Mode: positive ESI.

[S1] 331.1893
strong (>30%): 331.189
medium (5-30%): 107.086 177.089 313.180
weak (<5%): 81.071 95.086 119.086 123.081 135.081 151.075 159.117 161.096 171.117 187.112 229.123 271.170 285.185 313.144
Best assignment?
Neutral losses: H2O to 313.180, CH2O2 to 285.185, C2H4O2 to 271.170. By mass alone: 171.117 C13H15+, 135.081 C9H11O+, 123.081 C8H11O+, 119.086 C9H11+, 107.086 C8H11+, 95.086 C7H11+, 81.071 C6H9+. Retention time: 7.5 min.

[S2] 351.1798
strong (>30%): 101.060 [C5H9O2+]
medium (5-30%): 95.086 [C7H11+] 97.065 [C6H9O+] 99.044 [C5H7O2+] 107.086 [C8H11+] 113.096 [C7H13O+] 119.086 [C9H11+] 133.101 [C10H13+] 135.117 [C10H15+] 137.096 [C9H13O+] 155.107 [C9H15O2+] 161.096 [C11H13O+] 181.086 [C10H13O3+] 199.096 [C10H15O4+] 315.195 333.169 333.206 351.177 [precursor]
Annotation?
Ion C19H27O6+, likely [M+H]+ of C19H26O6; structure open. A better scan would help confirm this. Retention time: 7.1 min.

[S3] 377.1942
strong (>30%): 377.194 [precursor]
medium (5-30%): 93.070 [C7H9+] 95.050 [C6H7O+] 105.070 [C8H9+] 107.086 [C8H11+] 145.102 [C11H13+] 164.107 165.110 171.117 [C13H15+] 295.169 313.180 341.175 359.147 359.186
weak (<5%): 95.086 [C7H11+] 131.086 [C10H11+] 313.143 331.191
Annotation?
Best ion formula, uncertain: C19H30NaO6+. Retention time: 7.1 min.

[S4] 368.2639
strong (>30%): 101.060 [C5H9O2+]
medium (5-30%): 287.163 305.174 315.159 327.156 333.169 351.180
weak (<5%): 107.086 119.086 161.096 179.106 245.154 259.168 269.153 315.196 333.133 333.206 351.142
What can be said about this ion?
Ion C17H38NO7+, likely [M+NH4]+ of C17H34O7; structure open. Retention time: 7.2 min.

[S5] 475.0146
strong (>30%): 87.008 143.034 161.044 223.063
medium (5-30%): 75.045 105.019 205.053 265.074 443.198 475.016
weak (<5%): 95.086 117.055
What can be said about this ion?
Reads as metal adduct ion. Retention time: 7.3 min.

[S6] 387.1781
strong (>30%): 387.178 [precursor]
medium (5-30%): 93.070 [C7H9+] 105.071 [C8H9+] 109.065 [C7H9O+] 119.086 [C9H11+] 159.117 [C12H15+] 173.097 [C12H13O+] 284.258 346.170 369.169 [C20H26NaO5+ (H2O lost)]
weak (<5%): 81.071 [C6H9+] 121.102 [C9H13+] 133.101 [C10H13+] 145.101 [C11H13+] 149.096 [C10H13O+] 341.175 343.189 [C19H28NaO4+ (CO2 lost)] 352.184
What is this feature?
Best ion formula, uncertain: C20H28NaO6+. Retention time: 7.3 min.

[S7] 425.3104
strong (>30%): 81.070 [C6H9+] 85.065 [C5H9O+] 99.081 [C6H11O+] 117.091 [C6H13O2+]
medium (5-30%): 95.086 [C7H11+] 97.065 [C6H9O+] 107.086 [C8H11+] 109.065 [C7H9O+] 115.076 [C6H11O2+] 127.112 [C8H15O+] 143.106 [C8H15O2+] 155.107 [C9H15O2+] 157.122 [C9H17O2+] 175.133 [C9H19O3+] 215.164 [C12H23O3+] 233.175 [C12H25O4+] 277.068 389.194
Which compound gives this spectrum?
Ion C21H45O8+, likely [M+H]+ of C21H44O8; structure open. Retention time: 7.2 min.

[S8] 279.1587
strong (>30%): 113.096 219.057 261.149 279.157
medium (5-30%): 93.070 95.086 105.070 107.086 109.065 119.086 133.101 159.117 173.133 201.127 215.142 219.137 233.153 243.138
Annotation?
Neutral losses: H2O to 261.149, 2 H2O to 243.138, CH2O2 to 233.153, C6H10O4 to 133.101. By mass alone: 173.133 C13H17+, 133.101 C10H13+, 119.086 C9H11+, 113.096 C7H13O+, 109.065 C7H9O+, 107.086 C8H11+, 105.070 C8H9+, 95.086 C7H11+, 93.070 C7H9+. Retention time: 7.1 min.

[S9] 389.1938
strong (>30%): 389.194 [precursor]
medium (5-30%): 93.070 [C7H9+] 135.080 [C9H11O+] 371.185 [C22H27O5+ (H2O lost)]
weak (<5%): 81.070 [C6H9+] 95.049 [C6H7O+] 95.086 [C7H11+] 97.065 [C6H9O+] 109.065 [C7H9O+] 116.071 119.086 [C9H11+] 120.996 121.101 [C9H13+] 149.097 [C10H13O+] 157.101 [C12H13+] 311.165 [C20H23O3+ (C2H6O3 lost)] 325.180 [C21H25O3+ (CH2O2 + H2O lost)] 353.174
Annotation?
Best ion formula, uncertain: C22H29O6+. A better scan would help confirm this. Retention time: 7.2 min.
Chance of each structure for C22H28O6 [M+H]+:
0.32 Quassin, COC1=CC(C)C2CC3OC(=O)CC4C(C)=C(OC)C(=O)C(C2(C)C1=O)C34C
0.05 COC1=CC(C)C2CC3OC(=O)C=C4C(C)C5OCOC5C(C43C)C2(C)C1=O
0.63 none of these

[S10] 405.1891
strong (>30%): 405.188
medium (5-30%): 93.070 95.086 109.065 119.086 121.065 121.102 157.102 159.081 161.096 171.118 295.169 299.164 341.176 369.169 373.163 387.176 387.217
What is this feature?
Neutral losses: CH4O to 373.163, 2 H2O to 369.169. By mass alone: 171.118 C13H15+, 161.096 C11H13O+, 157.102 C12H13+, 121.102 C9H13+, 121.065 C8H9O+, 119.086 C9H11+, 109.065 C7H9O+, 95.086 C7H11+, 93.070 C7H9+. Retention time: 7.2 min.

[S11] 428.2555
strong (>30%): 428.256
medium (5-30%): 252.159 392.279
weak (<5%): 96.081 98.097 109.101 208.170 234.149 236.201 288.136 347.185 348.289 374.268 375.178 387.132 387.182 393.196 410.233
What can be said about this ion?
Neutral losses: HCl to 392.279, HPO3 to 348.289. By mass alone: 109.101 C8H13+, 98.097 C6H12N+, 96.081 C6H10N+. Retention time: 6.9 min.

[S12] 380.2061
strong (>30%): 299.163 317.175 [C19H25O4+ (CH5NO2 lost)] 327.159 [C20H23O4+ (2 H2O + NH3 lost)] 345.169 363.180 [C20H27O6+ (NH3 lost)] 380.211 [precursor]
medium (5-30%): 95.086 [C7H11+] 107.086 [C8H11+] 123.081 [C8H11O+] 135.081 [C9H11O+] 161.097 [C11H13O+] 257.154 [C17H21O2+] 271.169 [C18H23O2+] 281.154 [C19H21O2+ (CH9NO4 lost)] 285.149 [C18H21O3+ (C2H9NO3 lost)] 303.159 [C18H23O4+ (C2H7NO2 lost)] 362.270 363.142
Identity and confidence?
Ion C20H30NO6+, likely [M+NH4]+ of C20H26O6; structure open. Retention time: 7.1 min.

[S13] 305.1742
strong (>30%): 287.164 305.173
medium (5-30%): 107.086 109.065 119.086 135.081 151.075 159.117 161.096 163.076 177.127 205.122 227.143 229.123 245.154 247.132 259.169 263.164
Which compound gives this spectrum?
Neutral losses: H2O to 287.164, CH2O2 to 259.169, C2H4O2 to 245.154, C6H10O4 to 159.117. By mass alone: 159.117 C12H15+, 135.081 C9H11O+, 119.086 C9H11+, 109.065 C7H9O+, 107.086 C8H11+. Retention time: 7.6 min.

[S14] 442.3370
strong (>30%): 117.091 [C6H13O2+] 175.133 [C9H19O3+]
medium (5-30%): 87.045 [C4H7O2+] 97.065 [C6H9O+] 99.081 [C6H11O+] 115.076 [C6H11O2+] 149.023 157.122 [C9H17O2+] 201.076 [C9H13O5+] 215.091 [C10H15O5+] 233.175 [C12H25O4+] 251.185 [C12H27O5+] 389.196 401.151 407.211 424.181 425.310 [C21H45O8+ (NH3 lost)]
weak (<5%): 410.227
Which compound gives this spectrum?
Likely PPG (7), CC(O)COC(C)COC(C)COC(C)COC(C)COC(C)COC(C)CO (C21H44O8, [M+NH4]+). Likely class: Organooxygen compounds. Retention time: 7.1 min.
Chance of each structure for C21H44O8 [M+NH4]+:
0.70 PPG (7), CC(O)COC(C)COC(C)COC(C)COC(C)COC(C)COC(C)CO
0.04 CC(O)COCC(C)OCC(C)OCC(C)OCC(C)OCC(C)OCC(C)O
0.26 none of these

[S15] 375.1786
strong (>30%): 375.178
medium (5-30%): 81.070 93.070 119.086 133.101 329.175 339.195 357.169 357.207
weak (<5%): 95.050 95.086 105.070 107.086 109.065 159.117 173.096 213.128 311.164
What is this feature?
Neutral losses: H2O to 357.169, CH2O2 to 329.175, CH2O2 + H2O to 311.164. Ranked ion formulas (unconfirmed): C21H27O6+ (score 0.83, explains 85%). Assuming C21H27O6+: main product ions: 357.169 C21H25O5+, 329.175 C20H25O4+, 311.164 C20H23O3+, 213.128 C15H17O+, 173.096 C12H13O+, 159.117 C12H15+, 133.101 C10H13+, 119.086 C9H11+, 109.065 C7H9O+, 107.086 C8H11+, 105.070 C8H9+, 95.086 C7H11+, 95.050 C6H7O+, 93.070 C7H9+, 81.070 C6H9+. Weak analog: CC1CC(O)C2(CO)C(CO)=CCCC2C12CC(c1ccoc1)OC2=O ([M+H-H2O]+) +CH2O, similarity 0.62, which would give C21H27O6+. Retention time: 6.9 min.

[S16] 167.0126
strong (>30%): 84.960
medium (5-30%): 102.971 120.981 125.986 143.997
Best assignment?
Reads as inorganic or metal-containing ion. Retention time: 7.4 min.

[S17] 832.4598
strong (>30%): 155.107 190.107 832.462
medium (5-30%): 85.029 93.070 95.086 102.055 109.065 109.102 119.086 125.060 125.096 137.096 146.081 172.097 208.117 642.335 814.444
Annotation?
By mass alone: 172.097 C8H14NO3+, 155.107 C9H15O2+, 137.096 C9H13O+, 125.096 C8H13O+, 125.060 C7H9O2+, 119.086 C9H11+, 109.102 C8H13+, 109.065 C7H9O+, 102.055 C4H8NO2+, 95.086 C7H11+, 93.070 C7H9+, 85.029 C4H5O2+. Retention time: 7.4 min.

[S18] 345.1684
strong (>30%): 345.168 [precursor]
medium (5-30%): 81.071 [C6H9+] 95.086 [C7H11+] 107.086 [C8H11+] 109.102 [C8H13+] 116.071 117.074 119.086 [C9H11+] 135.080 [C9H11O+] 136.084 149.096 [C10H13O+] 175.075 [C11H11O2+] 193.086 [C11H13O3+] 281.154 299.164 327.159
weak (<5%): 91.055 [C7H7+] 161.096 [C11H13O+]
Annotation?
Best ion formula, uncertain: C18H26NaO5+. Retention time: 7.2 min.

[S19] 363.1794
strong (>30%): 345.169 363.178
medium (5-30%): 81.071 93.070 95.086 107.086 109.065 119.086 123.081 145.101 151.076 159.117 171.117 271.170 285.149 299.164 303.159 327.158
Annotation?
Neutral losses: H2O to 345.169, 2 H2O to 327.158, C2H4O2 to 303.159, CH2O2 + H2O to 299.164. By mass alone: 171.117 C13H15+, 159.117 C12H15+, 151.076 C9H11O2+, 145.101 C11H13+, 123.081 C8H11O+, 119.086 C9H11+, 109.065 C7H9O+, 107.086 C8H11+, 95.086 C7H11+, 93.070 C7H9+, 81.071 C6H9+. Retention time: 7.6 min.

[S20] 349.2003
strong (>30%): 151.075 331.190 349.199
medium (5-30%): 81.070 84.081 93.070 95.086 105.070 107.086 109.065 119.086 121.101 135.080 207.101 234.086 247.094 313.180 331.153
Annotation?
Neutral losses: H2O to 331.190, 2 H2O to 313.180. By mass alone: 135.080 C9H11O+, 121.101 C9H13+, 119.086 C9H11+, 109.065 C7H9O+, 107.086 C8H11+, 105.070 C8H9+, 95.086 C7H11+, 93.070 C7H9+, 84.081 C5H10N+, 81.070 C6H9+. Retention time: 7.6 min.

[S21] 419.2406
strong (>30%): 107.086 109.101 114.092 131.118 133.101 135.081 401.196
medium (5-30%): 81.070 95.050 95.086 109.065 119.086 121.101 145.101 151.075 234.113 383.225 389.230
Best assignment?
Neutral losses: CH2O to 389.230. By mass alone: 145.101 C11H13+, 135.081 C9H11O+, 133.101 C10H13+, 131.118 C6H15N2O+, 121.101 C9H13+, 119.086 C9H11+, 114.092 C6H12NO+, 109.101 C8H13+, 109.065 C7H9O+, 107.086 C8H11+, 95.086 C7H11+, 95.050 C6H7O+, 81.070 C6H9+. Retention time: 7.6 min.

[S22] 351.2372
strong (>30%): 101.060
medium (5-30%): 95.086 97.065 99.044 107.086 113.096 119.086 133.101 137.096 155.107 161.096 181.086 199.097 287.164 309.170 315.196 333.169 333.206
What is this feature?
Ranked ion formulas (unconfirmed): C17H35O7+ (score 0.63, explains 74%). If right, neutral C17H34O7, [M+H]+. Assuming C17H35O7+: fragments: 181.086 C10H13O3+, 161.096 C11H13O+, 155.107 C9H15O2+, 137.096 C9H13O+, 133.101 C10H13+, 119.086 C9H11+, 113.096 C7H13O+, 107.086 C8H11+, 101.060 C5H9O2+, 99.044 C5H7O2+, 97.065 C6H9O+, 95.086 C7H11+. Retention time: 7.1 min.

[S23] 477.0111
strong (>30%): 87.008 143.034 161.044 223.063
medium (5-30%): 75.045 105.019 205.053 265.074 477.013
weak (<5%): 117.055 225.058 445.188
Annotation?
By mass alone: 143.034 C6H7O4+, 105.019 C3H5O4+, 87.008 C3H3O3+, 75.045 C3H7O2+. Retention time: 7.3 min.

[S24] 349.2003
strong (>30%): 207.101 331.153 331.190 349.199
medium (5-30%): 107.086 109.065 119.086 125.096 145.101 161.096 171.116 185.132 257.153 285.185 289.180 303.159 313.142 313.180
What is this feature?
Neutral losses: H2O to 331.190, 2 H2O to 313.180, C2H6O to 303.159, CH2O2 + H2O to 285.185. By mass alone: 125.096 C8H13O+, 119.086 C9H11+, 109.065 C7H9O+, 107.086 C8H11+. Retention time: 6.9 min.

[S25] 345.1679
strong (>30%): 345.168 [precursor]
medium (5-30%): 149.023 [C8H5O3+] 165.091 [C10H13O2+] 166.094 208.106 226.116 287.125 299.162 [C17H24NaO3+ (CH2O2 lost)] 310.174 327.159 327.195
weak (<5%): 81.070 [C6H9+] 95.050 [C6H7O+] 109.065 [C7H9O+] 135.080 [C9H11O+] 145.101 [C11H13+] 149.096 [C10H13O+] 281.154
Annotation?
Best ion formula, uncertain: C18H26NaO5+. Retention time: 7.6 min.

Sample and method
Source given for the study: environmental samples
Instrument: Q Exactive
Preparation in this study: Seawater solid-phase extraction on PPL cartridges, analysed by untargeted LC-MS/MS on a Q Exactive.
Extract: PPL solid-phase extraction
Material: coastal sea water DOM
Title: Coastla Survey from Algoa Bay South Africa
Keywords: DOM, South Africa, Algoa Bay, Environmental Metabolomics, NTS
